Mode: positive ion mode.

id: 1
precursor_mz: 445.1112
199.0213  0.22 <C6H8NaO6+>
241.0744  0.07
269.0784  1.00 <C14H14NaO4+>
269.1046  0.09
269.1361  0.25
287.1161  0.11
291.1697  0.07
311.0812  0.07
324.1708  0.68
339.0759  0.08
Ion formula probably C20H22NaO10+. (p = 0.68). Energy setting: 25.

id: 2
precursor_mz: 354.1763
55.0544  1.00 <C4H7+>
56.9650  0.11
69.0700  0.10 <C5H9+>
73.0648  0.07 <C4H9O+>
85.0286  0.11 <C4H5O2+>
97.1014  0.53 <C7H13+>
130.0653  0.19
134.0603  0.11
150.0913  0.08 <C9H12NO+>
243.0328  0.06
C14H28NO9+; most likely C14H24O9 as [M+NH4]+. No structure assigned. This scan alone may not settle the call. (p = 0.92). Energy setting: 60.

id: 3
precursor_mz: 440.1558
70.0651  0.06
85.0284  0.08 <C4H5O2+>
91.0542  0.15 <C7H7+>
97.1012  0.07 <C7H13+>
109.0649  0.10 <C7H9O+>
119.0490  0.10 <C8H7O+>
123.0443  0.75 <C7H7O2+>
125.0598  0.06 <C7H9O2+>
137.0599  1.00 <C8H9O2+>
223.0646  0.05
C20H26NO10+; most likely C20H22O10 as [M+NH4]+. No structure assigned. (p = 0.73). Energy setting: 60.

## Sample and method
Species named by the depositors: Homo sapiens
Data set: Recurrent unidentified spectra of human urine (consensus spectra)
